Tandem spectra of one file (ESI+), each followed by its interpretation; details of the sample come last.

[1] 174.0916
[91.054:999] C7H7+
[92.058:675]
[117.070:541] C9H9+
[131.050:431] C9H7O+
[131.086:392] C10H11+
[159.118:345]
[135.092:334]
[117.842:320]
[84.002:287]
What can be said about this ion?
Ion formula C11H12NO+; adduct and structure open. This scan alone may not settle the call. Retention time: 3.2 min.

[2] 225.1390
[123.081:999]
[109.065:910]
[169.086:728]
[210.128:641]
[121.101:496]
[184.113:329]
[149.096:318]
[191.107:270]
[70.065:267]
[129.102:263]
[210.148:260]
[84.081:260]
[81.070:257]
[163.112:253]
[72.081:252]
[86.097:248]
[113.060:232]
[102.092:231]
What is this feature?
Ion formula probably C15H17N2+. Possibly formed in the source. Some main peaks are unassigned, so the spectrum may be mixed. Retention time: 3.2 min.

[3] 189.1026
[163.123:999]
[174.091:937]
[146.096:748] C10H12N+
[96.045:525] C5H6NO+
[148.113:462]
[149.108:461]
[124.076:447] C7H10NO+
[164.108:424]
[132.081:417] C9H10N+
[105.963:389]
[96.081:384] C6H10N+
[94.065:344] C6H8N+
[109.077:319] C6H9N2+
[108.081:268] C7H10N+
[160.076:268] C10H10NO+
[120.081:263] C8H10N+
[122.061:262] C7H8NO+
[150.092:249] C9H12NO+
What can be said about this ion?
Ion formula C11H13N2O+; adduct and structure open. This scan alone may not settle the call. Retention time: 3.2 min.

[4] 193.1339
[164.107:999] C10H14NO+
[139.123:627] C8H15N2+
[122.096:576] C8H12N+
[178.123:559]
[136.112:423] C9H14N+
[137.097:412] C9H13O+
[128.107:361] C7H14NO+
[89.060:355]
[135.117:347] C10H15+
[70.066:323] C4H8N+
[178.087:320]
[80.050:320] C5H6N+
[153.091:251]
[108.081:225] C7H10N+
[72.081:223] C4H10N+
[95.086:221] C7H11+
[150.091:221] C9H12NO+
[153.139:209]
Identity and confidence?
Ion formula probably C11H17N2O+. Retention time: 3.2 min.

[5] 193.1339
[193.134:999] C11H17N2O+ precursor
[126.092:100] C7H12NO+
[134.097:93] C9H12N+
[151.124:89] C9H15N2+
[148.112:79] C10H14N+
[176.108:77] C11H14NO+
[105.070:59] C8H9+
[107.967:49]
[122.097:47] C8H12N+
[151.112:40] C10H15O+
[176.144:39]
[137.071:39] C7H9N2O+
[166.123:39] C10H16NO+
[98.060:36] C5H8NO+
[152.094:36] C8H12N2O+•
[107.960:35]
[165.140:34] C10H17N2+
[162.092:32] C10H12NO+
What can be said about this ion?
Ion formula probably C11H17N2O+. Retention time: 3.3 min.

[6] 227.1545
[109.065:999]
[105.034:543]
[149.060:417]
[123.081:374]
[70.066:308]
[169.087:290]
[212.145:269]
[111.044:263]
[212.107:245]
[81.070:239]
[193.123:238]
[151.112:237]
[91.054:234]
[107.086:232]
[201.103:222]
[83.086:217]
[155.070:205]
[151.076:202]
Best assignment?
Ion formula probably C15H19N2+. This scan alone may not settle the call. Some main peaks are unassigned, so the spectrum may be mixed. Retention time: 3.3 min.

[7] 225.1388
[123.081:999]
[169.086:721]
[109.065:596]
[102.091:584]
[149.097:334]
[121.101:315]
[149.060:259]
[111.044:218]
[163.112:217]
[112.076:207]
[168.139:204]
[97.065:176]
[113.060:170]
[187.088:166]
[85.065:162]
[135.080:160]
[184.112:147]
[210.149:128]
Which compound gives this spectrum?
Low-mass fragments fit 121.101 C9H13+, 102.091 C5H12NO+. Retention time: 3.3 min.

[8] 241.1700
[241.170:999] C16H21N2+ precursor
[224.143:89] C16H18N+
[210.128:48] C15H16N+
[123.081:46]
[84.081:33] C5H10N+
[86.097:32] C5H12N+
[70.065:31] C4H8N+
[129.102:31]
[121.101:29] C9H13+
[222.150:27]
[213.140:24]
[85.065:22]
[198.129:22] C14H16N+
[107.086:22] C8H11+
[223.087:22]
[147.056:22]
[95.086:22] C7H11+
[172.112:21] C12H14N+
What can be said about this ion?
Ion formula probably C16H21N2+. Retention time: 3.3 min.

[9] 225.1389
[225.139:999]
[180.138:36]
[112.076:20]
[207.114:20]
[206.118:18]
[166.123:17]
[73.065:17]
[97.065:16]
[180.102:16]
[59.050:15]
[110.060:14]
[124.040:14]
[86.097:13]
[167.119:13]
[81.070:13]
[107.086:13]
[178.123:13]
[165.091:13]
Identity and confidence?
Low-mass fragments fit 107.086 C8H11+, 86.097 C5H12N+, 81.070 C6H9+, 59.050 C3H7O+. Retention time: 3.3 min.

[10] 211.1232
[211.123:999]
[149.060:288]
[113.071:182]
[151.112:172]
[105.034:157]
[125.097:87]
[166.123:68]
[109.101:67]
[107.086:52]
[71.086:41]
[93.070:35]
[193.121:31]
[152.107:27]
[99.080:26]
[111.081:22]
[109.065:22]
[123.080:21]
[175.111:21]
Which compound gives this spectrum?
Low-mass fragments fit 109.101 C8H13+, 107.086 C8H11+, 93.070 C7H9+, 71.086 C5H11+. Retention time: 3.3 min.

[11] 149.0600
[149.060:999] C9H9O2+ precursor
[105.034:529] C7H5O+
[94.065:61]
[105.070:56] C8H9+
[107.086:55]
[105.963:51]
[131.086:47]
[122.097:37]
[120.081:30]
[95.049:28] C6H7O+
[91.054:27] C7H7+
[121.102:26]
[106.065:25]
[133.089:23]
[140.144:22]
Which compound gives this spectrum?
Likely formula C9H8O2 ([M+H]+, ion C9H9O2+). Retention time: 3.3 min.
Chance of each structure for C9H8O2 [M+H]+: Vinyl benzoate, C=COC(=O)c1ccccc1: 29% | Cinnamic acid, O=C(O)C=Cc1ccccc1: 7% | other: 64%

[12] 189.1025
[163.123:999]
[160.076:714] C10H10NO+
[174.091:604]
[105.963:593]
[124.076:541] C7H10NO+
[148.112:463]
[149.071:431] C8H9N2O+
[146.097:373] C10H12N+
[164.107:346]
[150.092:340] C9H12NO+
[132.081:337] C9H10N+
[173.108:305]
[174.104:294]
[134.097:276] C9H12N+
[96.044:265] C5H6NO+
[128.019:258]
[94.065:253] C6H8N+
[105.070:249] C8H9+
Annotation?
Ion formula C11H13N2O+; adduct and structure open. This scan alone may not settle the call. Retention time: 3.3 min.

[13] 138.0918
[138.092:999] C8H12NO+ precursor
[96.081:539] C6H10N+
[95.086:89] C7H11+
[94.065:38] C6H8N+
[97.065:34] C6H9O+
[121.102:32]
Annotation?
Likely formula C8H11NO ([M+H]+, ion C8H12NO+). Retention time: 3.3 min.
Chance of each structure for C8H11NO [M+H]+: 2-Acetyl-1-ethylpyrrole, CCn1cccc1C(C)=O: 13% | 4-ethylidene-1-azabicyclo[3.2.0]heptan-7-one, CC=C1CCN2C(=O)CC12: 5% | other: 82%

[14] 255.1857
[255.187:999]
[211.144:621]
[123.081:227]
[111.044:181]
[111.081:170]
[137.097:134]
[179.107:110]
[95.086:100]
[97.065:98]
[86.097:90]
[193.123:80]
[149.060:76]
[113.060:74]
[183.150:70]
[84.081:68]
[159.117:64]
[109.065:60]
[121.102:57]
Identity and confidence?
Ion formula C17H23N2+; adduct and structure open. This scan alone may not settle the call. Retention time: 3.3 min.

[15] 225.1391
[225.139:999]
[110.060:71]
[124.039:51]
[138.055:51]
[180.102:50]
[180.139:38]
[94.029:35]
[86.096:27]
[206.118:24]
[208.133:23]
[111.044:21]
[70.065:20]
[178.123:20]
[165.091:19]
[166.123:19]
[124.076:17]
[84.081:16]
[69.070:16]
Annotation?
Low-mass fragments fit 86.096 C5H12N+, 69.070 C5H9+. Retention time: 3.4 min.

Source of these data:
Sample origin: Homo sapiens
Mass spectrometer: Q Exactive
Method: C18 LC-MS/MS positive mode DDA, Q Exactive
Material: tooth crown (enamel and dentin)
Treatment: hydrogen peroxide bleaching
Dataset: phase 3 300 human teeth samples
